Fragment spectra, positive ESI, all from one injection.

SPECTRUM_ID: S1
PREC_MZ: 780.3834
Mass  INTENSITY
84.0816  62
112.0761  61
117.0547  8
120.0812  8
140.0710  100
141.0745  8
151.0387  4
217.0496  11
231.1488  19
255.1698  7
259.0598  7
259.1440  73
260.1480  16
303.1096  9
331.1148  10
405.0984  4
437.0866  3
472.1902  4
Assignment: By mass alone: 140.0710 C7H10NO2+, 120.0812 C8H10N+, 117.0547 C5H9O3+, 112.0761 C6H10NO+, 84.0816 C5H10N+. Formula: undetermined. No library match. tR 6.6 min.

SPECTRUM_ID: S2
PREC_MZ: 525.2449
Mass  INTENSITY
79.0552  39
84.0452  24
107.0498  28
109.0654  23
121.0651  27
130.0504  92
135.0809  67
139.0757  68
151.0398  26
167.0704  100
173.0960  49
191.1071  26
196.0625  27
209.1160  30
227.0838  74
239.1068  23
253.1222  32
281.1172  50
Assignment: By mass alone: 135.0809 C9H11O+, 130.0504 C5H8NO3+, 121.0651 C8H9O+, 109.0654 C7H9O+, 107.0498 C7H7O+, 84.0452 C4H6NO+, 79.0552 C6H7+. Formula: undetermined. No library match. tR 6.6 min.

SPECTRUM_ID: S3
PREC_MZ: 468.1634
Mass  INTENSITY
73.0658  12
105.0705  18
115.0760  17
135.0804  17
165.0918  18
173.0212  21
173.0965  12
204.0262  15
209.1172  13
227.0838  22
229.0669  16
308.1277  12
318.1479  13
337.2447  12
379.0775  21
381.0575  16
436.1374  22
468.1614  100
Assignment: Neutral losses: CH4O to 436.1374. By mass alone: 115.0760 C6H11O2+, 105.0705 C8H9+, 73.0658 C4H9O+. Formula: undetermined. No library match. tR 6.6 min.

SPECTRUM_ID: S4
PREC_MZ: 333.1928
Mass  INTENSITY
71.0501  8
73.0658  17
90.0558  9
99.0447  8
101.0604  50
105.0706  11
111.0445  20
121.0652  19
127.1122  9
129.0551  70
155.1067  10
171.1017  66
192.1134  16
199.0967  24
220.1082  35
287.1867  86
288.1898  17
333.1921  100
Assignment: By mass alone: 129.0551 C6H9O3+, 127.1122 C8H15O+, 121.0652 C8H9O+, 111.0445 C6H7O2+, 105.0706 C8H9+, 101.0604 C5H9O2+, 99.0447 C5H7O2+, 90.0558 C3H8NO2+, 73.0658 C4H9O+, 71.0501 C4H7O+. Formula candidates: C17H25N4O3+ (95% of fragment height). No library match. tR 6.6 min.

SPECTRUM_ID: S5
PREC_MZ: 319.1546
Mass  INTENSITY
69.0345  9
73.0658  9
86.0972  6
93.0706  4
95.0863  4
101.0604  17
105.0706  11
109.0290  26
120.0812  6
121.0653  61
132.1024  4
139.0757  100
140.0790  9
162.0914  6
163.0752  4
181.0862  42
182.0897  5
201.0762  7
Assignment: By mass alone: 121.0653 C8H9O+, 120.0812 C8H10N+, 109.0290 C6H5O2+, 105.0706 C8H9+, 101.0604 C5H9O2+, 86.0972 C5H12N+, 73.0658 C4H9O+. Formula: undetermined. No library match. tR 6.6 min.

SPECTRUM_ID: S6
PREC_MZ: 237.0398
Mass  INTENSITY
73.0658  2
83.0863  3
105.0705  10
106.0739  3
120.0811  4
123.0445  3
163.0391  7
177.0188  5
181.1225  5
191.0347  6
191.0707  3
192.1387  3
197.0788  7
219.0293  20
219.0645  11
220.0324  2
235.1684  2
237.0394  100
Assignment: Neutral losses: H2O to 219.0293, CH2O2 to 191.0347, C2H4O2 to 177.0188, C2H2O3 to 163.0391. By mass alone: 123.0445 C7H7O2+. Formula: undetermined. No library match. tR 6.6 min.

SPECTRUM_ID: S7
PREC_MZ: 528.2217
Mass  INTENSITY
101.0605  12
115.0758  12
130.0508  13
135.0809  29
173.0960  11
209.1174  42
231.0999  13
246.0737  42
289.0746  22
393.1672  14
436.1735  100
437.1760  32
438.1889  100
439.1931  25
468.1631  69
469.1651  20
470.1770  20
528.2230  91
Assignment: By mass alone: 135.0809 C9H11O+, 130.0508 C5H8NO3+, 115.0758 C6H11O2+, 101.0605 C5H9O2+. Formula: undetermined. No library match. tR 6.6 min.

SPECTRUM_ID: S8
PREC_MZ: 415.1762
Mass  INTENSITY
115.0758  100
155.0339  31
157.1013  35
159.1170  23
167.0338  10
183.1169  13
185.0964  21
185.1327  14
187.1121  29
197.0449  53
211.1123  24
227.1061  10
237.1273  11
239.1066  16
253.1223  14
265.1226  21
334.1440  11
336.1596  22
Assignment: Reads as calcium adduct ion (CaC14H34N3O6Cl+). Confidence 0.55. tR 6.6 min.

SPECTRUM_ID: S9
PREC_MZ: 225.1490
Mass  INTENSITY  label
73.0658  3
83.0500  100  C5H7O+
84.0532  6
86.0972  5
93.0706  6  C7H9+
101.0604  6  C5H9O2+
107.0861  3
109.1017  4  C8H13+
111.0808  6  C7H11O+
115.0757  13  C6H11O2+
117.0550  5  C5H9O3+
125.0965  11  C8H13O+
135.0808  4
137.0964  6  C9H13O+
153.0910  43  C9H13O2+
154.0945  3
155.0703  4
225.1483  18
Assignment: Ion formula probably C13H21O3+. Confidence 0.73. tR 6.6 min.

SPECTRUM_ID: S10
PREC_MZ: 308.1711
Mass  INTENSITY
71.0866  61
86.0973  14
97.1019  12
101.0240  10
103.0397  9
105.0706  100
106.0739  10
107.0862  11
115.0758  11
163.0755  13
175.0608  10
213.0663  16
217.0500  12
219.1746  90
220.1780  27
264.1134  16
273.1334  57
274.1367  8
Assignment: By mass alone: 115.0758 C6H11O2+, 107.0862 C8H11+, 105.0706 C8H9+, 103.0397 C4H7O3+, 101.0240 C4H5O3+, 97.1019 C7H13+, 86.0973 C5H12N+. Formula: undetermined. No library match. tR 6.7 min.

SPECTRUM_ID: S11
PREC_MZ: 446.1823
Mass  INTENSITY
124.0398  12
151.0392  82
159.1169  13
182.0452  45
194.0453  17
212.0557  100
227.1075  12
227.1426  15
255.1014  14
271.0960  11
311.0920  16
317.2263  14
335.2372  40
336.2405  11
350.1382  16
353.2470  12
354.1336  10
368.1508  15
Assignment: By mass alone: 159.1169 C12H15+, 124.0398 C6H6NO2+. Formula candidates: C23H28NO8+ (77% of fragment height). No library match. tR 6.7 min.

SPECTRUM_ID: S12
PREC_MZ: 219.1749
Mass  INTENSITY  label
73.0658  10  C4H9O+
85.0292  6
91.0550  8  C7H7+
101.0604  17
119.0860  6  C9H11+
121.0288  34
131.0343  6
131.0860  6  C10H11+
135.1172  8  C10H15+
146.0602  9
159.1169  60  C12H15+
160.1202  8
161.1328  6  C12H17+
177.0910  9
187.1120  8
203.1436  5  C14H19O+
205.1590  26  C14H21O+
219.1745  100  precursor
Assignment: Ion formula probably C15H23O+. Confidence 0.78. tR 6.7 min.

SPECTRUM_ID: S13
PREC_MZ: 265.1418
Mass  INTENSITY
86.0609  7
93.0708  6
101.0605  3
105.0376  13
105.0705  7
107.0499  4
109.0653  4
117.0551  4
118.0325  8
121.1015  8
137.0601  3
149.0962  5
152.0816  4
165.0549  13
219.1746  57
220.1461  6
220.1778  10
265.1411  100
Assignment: By mass alone: 152.0816 C7H10N3O+, 121.1015 C9H13+, 117.0551 C5H9O3+, 109.0653 C7H9O+, 101.0605 C5H9O2+, 93.0708 C7H9+, 86.0609 C4H8NO+. Formula: undetermined. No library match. tR 6.7 min.

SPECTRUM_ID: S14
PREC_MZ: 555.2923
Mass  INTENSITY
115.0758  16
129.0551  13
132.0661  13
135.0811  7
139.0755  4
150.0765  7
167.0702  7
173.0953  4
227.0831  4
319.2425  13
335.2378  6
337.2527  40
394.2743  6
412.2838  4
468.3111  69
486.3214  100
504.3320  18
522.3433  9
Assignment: Ion formula probably C30H44NaO8+. tR 6.7 min.

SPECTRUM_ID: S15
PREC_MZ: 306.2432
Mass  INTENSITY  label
71.0866  9  C5H11+
88.0766  6  C4H10NO+
101.0605  3
103.0397  3
105.0706  39  C8H9+
106.0739  3
115.0759  4  C6H11O2+
217.0498  3
219.1746  100  C15H23O+
220.1780  17
265.1413  2
273.1335  9
Assignment: Ion formula probably C19H32NO2+. Confidence 0.58. tR 6.7 min.

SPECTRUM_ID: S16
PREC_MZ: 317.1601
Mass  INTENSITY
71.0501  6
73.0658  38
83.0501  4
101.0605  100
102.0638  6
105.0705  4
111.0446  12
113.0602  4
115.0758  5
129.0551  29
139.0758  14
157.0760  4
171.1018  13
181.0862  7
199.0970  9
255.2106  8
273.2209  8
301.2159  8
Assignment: Neutral losses: C6H10O4 to 171.1018. Formula candidates: C15H25O7+ (77% of fragment height). Top candidate: [M+H]+ of C15H24O7. If C15H25O7+: peaks explained: 199.0970 C10H15O4+, 181.0862 C10H13O3+, 171.1018 C9H15O3+, 139.0758 C8H11O2+, 129.0551 C6H9O3+, 115.0758 C6H11O2+, 111.0446 C6H7O2+, 105.0705 C8H9+, 101.0605 C5H9O2+, 83.0501 C5H7O+, 73.0658 C4H9O+, 71.0501 C4H7O+. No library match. tR 6.7 min.

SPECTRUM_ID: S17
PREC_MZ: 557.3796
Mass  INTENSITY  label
132.0659  17  C5H10NO3+
150.0763  9  C5H12NO4+
151.0391  38  C8H7O3+
232.1183  5  C10H18NO5+
319.2423  16
337.2527  45
338.2560  12
365.0659  9
394.2739  6  C26H36NO2+
407.0765  9
468.3107  71  C29H42NO4+
469.3143  26
486.3212  100  C29H44NO5+
487.3246  33
488.3273  5
504.3313  16  C29H46NO6+
505.3342  6
522.3430  9  C29H48NO7+
Assignment: Ion C29H53N2O8+, likely [M+NH4]+ of C29H49NO8; structure open. Confidence 0.90. tR 6.7 min.
Chance of each structure for C29H49NO8 [M+NH4]+: CC(CCC(=O)NCC(=O)OCC(O)CO)C1CCC2C3C(O)CC4CC(O)CCC4(C)C3CC(O)C12C (in silico) 0.21; not listed 0.79

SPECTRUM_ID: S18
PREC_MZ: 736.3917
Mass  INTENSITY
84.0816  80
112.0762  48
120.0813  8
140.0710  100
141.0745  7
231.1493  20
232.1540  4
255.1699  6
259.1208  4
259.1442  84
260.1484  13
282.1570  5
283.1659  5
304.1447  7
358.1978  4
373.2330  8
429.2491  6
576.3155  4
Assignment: By mass alone: 140.0710 C7H10NO2+, 120.0813 C8H10N+, 112.0762 C6H10NO+, 84.0816 C5H10N+. Formula: undetermined. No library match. tR 6.7 min.

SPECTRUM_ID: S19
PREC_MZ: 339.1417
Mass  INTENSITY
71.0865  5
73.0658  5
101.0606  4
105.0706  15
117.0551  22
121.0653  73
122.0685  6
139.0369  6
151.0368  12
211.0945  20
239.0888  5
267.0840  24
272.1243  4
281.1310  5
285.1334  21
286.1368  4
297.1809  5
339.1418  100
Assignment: By mass alone: 121.0653 C8H9O+, 117.0551 C5H9O3+, 105.0706 C8H9+, 101.0606 C5H9O2+, 73.0658 C4H9O+, 71.0865 C5H11+. Formula candidates: C15H24NaO7+ (80% of fragment height). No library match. tR 6.7 min.

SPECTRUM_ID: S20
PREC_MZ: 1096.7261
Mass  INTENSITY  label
132.0660  6  C5H10NO3+
150.0764  3
319.2425  5  C24H31+
337.2527  19  C24H33O+
338.2557  5
394.2739  4
468.3108  45  C29H42NO4+
469.3141  14
486.3212  100
487.3246  31
488.3281  3
504.3318  30
505.3346  9
522.3425  20
523.3459  6
562.3347  4
Assignment: Ion C58H102N3O16+, likely [2M+NH4]+ of C29H49NO8; structure open. Another ion of the same compound would help confirm this. Confidence 0.84. tR 6.7 min.

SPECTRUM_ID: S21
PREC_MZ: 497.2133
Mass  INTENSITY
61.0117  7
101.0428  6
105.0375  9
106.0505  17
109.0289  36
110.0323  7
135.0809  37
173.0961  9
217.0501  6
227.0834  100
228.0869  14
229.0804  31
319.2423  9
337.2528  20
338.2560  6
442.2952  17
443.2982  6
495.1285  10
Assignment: By mass alone: 135.0809 C9H11O+, 109.0289 C6H5O2+, 106.0505 C3H8NO3+. Formula: undetermined. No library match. tR 6.7 min.

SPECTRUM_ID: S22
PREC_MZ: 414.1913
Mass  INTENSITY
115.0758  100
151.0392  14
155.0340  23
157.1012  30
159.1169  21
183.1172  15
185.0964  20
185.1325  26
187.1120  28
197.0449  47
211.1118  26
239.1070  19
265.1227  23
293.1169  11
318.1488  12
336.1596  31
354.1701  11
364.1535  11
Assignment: Reads as calcium adduct ion (CaC17H32N3O6+). Confidence 0.58. tR 6.7 min.

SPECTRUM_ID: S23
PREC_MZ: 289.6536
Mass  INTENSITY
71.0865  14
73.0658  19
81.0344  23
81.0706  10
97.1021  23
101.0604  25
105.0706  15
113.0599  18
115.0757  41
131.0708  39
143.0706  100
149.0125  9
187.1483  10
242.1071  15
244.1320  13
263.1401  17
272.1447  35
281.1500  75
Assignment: By mass alone: 81.0706 C6H9+, 81.0344 C5H5O+, 73.0658 C4H9O+, 71.0865 C5H11+. Formula: undetermined. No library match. tR 6.7 min.

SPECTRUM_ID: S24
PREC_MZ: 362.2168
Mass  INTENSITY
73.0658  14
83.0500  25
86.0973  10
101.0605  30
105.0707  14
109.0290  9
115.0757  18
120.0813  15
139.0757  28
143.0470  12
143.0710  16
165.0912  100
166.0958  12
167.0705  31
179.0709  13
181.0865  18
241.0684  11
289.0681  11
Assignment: By mass alone: 143.0710 C7H11O3+, 120.0813 C8H10N+, 115.0757 C6H11O2+, 109.0290 C6H5O2+, 105.0707 C8H9+, 101.0605 C5H9O2+, 86.0973 C5H12N+, 83.0500 C5H7O+. Formula candidates: C17H32NO7+ (76% of fragment height). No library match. tR 6.7 min.

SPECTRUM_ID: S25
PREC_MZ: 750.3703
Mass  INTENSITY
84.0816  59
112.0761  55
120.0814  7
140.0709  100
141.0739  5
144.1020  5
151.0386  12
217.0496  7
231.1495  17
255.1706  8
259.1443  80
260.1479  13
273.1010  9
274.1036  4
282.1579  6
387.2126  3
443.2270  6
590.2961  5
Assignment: By mass alone: 120.0814 C8H10N+, 112.0761 C6H10NO+, 84.0816 C5H10N+. Formula: undetermined. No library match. tR 6.7 min.

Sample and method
Source: Fusarium fujikuroi
Mass spectrometer: Q Exactive
Medium: low-nitrogen ICI medium (6 mM NH4NO3)
Material: culture extract
Treatment: unconditioned medium control
Study: Fusarium
